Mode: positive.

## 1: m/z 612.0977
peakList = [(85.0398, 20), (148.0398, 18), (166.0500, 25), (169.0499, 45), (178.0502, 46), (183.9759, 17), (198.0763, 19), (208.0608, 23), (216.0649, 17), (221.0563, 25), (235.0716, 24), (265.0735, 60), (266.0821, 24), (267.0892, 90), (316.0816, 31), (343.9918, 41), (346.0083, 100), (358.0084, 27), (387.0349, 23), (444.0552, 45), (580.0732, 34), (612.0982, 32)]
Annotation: Ion C28H27BrN3O8+, likely [M+H]+ of C28H26BrN3O8; structure open. (p = 0.81).
Peaks: m/z 612.0982 precursor | m/z 580.0732 C27H23BrN3O7+ loss of CH4O | m/z 444.0552 C20H19BrN3O4+ | m/z 387.0349 C18H16BrN2O3+ | m/z 358.0084 C17H13BrNO3+ | m/z 346.0083 C16H13BrNO3+ | m/z 343.9918 C16H11BrNO3+ | m/z 316.0816 C16H14NO6+ | m/z 267.0892 C16H13NO3+• | m/z 266.0821 C16H12NO3+ | m/z 265.0735 C16H11NO3+• | m/z 235.0716 C11H11N2O4+ | m/z 221.0563 C10H9N2O4+ | m/z 216.0649 C12H10NO3+ | m/z 208.0608 C10H10NO4+ | m/z 198.0763 C9H12NO4+ | m/z 183.9759 C7H7BrN+ | m/z 178.0502 C9H8NO3+ | m/z 169.0499 C8H9O4+ | m/z 166.0500 C8H8NO3+ | m/z 148.0398 C8H6NO2+ | m/z 85.0398 C3H5N2O+

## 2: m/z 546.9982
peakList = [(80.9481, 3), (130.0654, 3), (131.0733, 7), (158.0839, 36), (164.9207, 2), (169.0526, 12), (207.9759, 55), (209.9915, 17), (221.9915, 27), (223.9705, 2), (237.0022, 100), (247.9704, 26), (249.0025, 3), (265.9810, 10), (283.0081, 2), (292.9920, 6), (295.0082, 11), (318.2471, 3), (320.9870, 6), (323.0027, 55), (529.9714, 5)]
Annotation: Ion C22H21Br2N4O3+, likely [M+H]+ of C22H20Br2N4O3; structure open. Likely class: Carboxylic acids and derivatives. (p = 0.89).
Peaks: m/z 529.9714 C22H18Br2N3O3+ loss of NH3 | m/z 323.0027 C13H12BrN2O3+ | m/z 320.9870 C13H10BrN2O3+ | m/z 295.0082 C12H12BrN2O2+ | m/z 292.9920 C12H10BrN2O2+ | m/z 265.9810 C11H9BrNO2+ | m/z 247.9704 C11H7BrNO+ | m/z 237.0022 C10H10BrN2+ | m/z 221.9915 C10H9BrN+ | m/z 209.9915 C9H9BrN+ | m/z 207.9759 C9H7BrN+ | m/z 169.0526 C11H7NO+• | m/z 158.0839 C10H10N2+•
Candidates for C22H20Br2N4O3 [M+H]+, with the chance of each: NC(Cc1c[nH]c2ccc(Br)cc12)C(=O)NC(Cc1c[nH]c2ccc(Br)cc12)C(=O)O (0.28) | NC(Cc1c[nH]c2cc(Br)ccc12)C(=O)NC(Cc1c[nH]c2cc(Br)ccc12)C(=O)O (in silico) (0.13) | other (0.59)

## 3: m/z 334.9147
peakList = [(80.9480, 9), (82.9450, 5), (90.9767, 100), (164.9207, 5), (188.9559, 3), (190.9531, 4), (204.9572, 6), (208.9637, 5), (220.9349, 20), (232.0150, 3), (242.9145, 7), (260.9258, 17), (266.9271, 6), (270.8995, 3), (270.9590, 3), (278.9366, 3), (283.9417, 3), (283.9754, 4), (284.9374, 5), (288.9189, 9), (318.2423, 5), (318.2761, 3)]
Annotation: Likely inorganic or metal-containing ion. (p = 0.80).

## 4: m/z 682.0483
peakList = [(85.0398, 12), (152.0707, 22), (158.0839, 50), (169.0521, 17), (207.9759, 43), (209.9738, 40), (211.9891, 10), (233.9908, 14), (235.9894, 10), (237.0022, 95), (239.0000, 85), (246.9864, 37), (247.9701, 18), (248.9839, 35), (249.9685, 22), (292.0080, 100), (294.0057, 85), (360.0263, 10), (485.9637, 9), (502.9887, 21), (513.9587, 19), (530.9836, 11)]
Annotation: Low-mass fragments fit 152.0707 C8H10NO2+, 85.0398 C3H5N2O+.

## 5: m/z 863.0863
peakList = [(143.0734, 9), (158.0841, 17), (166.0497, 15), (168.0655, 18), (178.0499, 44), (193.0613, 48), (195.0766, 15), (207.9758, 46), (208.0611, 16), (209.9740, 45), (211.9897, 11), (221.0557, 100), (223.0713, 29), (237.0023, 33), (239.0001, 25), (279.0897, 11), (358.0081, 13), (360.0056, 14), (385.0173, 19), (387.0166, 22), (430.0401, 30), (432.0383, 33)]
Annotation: Low-mass fragments fit 168.0655 C8H10NO3+.

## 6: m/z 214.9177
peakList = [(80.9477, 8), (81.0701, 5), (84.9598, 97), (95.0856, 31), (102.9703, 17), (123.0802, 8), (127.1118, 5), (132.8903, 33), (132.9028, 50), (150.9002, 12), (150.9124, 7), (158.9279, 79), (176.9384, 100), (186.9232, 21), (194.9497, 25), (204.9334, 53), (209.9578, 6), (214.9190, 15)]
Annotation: Likely inorganic or metal-containing ion. (p = 0.80).

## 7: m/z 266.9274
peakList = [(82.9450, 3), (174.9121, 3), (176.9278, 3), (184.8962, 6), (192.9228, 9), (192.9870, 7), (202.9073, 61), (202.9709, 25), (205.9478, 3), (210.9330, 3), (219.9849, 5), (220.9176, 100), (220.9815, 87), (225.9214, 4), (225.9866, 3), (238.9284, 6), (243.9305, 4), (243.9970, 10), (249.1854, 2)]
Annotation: Likely inorganic or metal-containing ion. (p = 0.80).

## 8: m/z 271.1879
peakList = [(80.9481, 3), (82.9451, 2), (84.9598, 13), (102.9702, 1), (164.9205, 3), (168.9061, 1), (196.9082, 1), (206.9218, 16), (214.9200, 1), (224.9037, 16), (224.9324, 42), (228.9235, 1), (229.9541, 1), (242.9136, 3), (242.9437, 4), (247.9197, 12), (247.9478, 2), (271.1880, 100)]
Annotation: Composition C13H28NaO4+; not identified further. This ion alone may not settle the call.

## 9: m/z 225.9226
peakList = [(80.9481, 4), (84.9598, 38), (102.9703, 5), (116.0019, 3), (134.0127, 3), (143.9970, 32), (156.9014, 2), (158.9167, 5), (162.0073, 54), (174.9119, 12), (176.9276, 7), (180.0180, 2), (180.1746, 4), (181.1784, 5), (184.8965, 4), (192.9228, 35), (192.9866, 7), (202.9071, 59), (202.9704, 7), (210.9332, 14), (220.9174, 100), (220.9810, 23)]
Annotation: Likely inorganic or metal-containing ion. (p = 0.80).

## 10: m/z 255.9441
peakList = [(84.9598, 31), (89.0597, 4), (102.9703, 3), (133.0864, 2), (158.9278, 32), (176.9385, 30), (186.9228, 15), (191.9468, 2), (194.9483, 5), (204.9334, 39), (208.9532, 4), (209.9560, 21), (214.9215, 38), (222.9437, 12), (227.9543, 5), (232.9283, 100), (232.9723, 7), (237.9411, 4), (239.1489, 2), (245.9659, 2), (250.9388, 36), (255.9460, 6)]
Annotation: Likely inorganic or metal-containing ion. (p = 0.80).

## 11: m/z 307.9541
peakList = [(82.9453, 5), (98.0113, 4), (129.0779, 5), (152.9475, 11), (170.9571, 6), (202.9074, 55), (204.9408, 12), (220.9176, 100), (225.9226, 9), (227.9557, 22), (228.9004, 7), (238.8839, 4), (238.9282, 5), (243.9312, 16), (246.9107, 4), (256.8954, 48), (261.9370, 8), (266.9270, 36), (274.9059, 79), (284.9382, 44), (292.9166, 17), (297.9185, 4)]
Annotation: Likely inorganic or metal-containing ion. (p = 0.80).

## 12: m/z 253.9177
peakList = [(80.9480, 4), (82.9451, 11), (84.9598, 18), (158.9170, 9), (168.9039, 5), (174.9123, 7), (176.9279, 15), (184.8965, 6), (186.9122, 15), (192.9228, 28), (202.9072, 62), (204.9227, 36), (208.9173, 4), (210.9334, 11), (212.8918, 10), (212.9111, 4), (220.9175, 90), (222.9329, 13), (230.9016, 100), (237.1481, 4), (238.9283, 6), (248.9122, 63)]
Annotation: Likely inorganic or metal-containing ion. (p = 0.80).

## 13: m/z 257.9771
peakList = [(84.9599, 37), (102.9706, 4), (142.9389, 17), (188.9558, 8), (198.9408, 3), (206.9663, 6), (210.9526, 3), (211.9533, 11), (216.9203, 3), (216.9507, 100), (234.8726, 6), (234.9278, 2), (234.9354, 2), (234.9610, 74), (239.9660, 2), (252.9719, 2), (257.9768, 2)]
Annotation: Likely inorganic or metal-containing ion. (p = 0.80).

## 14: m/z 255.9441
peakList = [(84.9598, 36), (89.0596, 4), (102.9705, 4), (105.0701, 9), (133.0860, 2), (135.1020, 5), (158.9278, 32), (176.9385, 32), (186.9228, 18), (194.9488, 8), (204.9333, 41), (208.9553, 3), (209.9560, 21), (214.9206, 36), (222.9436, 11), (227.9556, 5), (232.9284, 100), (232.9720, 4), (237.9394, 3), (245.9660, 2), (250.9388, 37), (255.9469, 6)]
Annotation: Likely inorganic or metal-containing ion. (p = 0.80).

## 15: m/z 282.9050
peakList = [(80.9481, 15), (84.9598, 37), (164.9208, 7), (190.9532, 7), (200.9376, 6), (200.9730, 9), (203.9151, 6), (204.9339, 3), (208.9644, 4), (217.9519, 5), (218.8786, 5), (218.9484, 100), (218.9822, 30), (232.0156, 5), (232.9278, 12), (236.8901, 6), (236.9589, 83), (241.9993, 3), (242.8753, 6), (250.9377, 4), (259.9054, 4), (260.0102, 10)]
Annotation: Likely inorganic or metal-containing ion. (p = 0.80).

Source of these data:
Mass spectrometer: Q Exactive
Preparation in this study: Sponge extracts analyzed on a Q Exactive in positive ESI mode, with or without post-column metal infusion.
Method: positive mode, V/Ca/Mg infusion
Material: sponge extract
Dataset: 06102022 QE pos-mode
Keywords: sponge, metal, halogen
Accession: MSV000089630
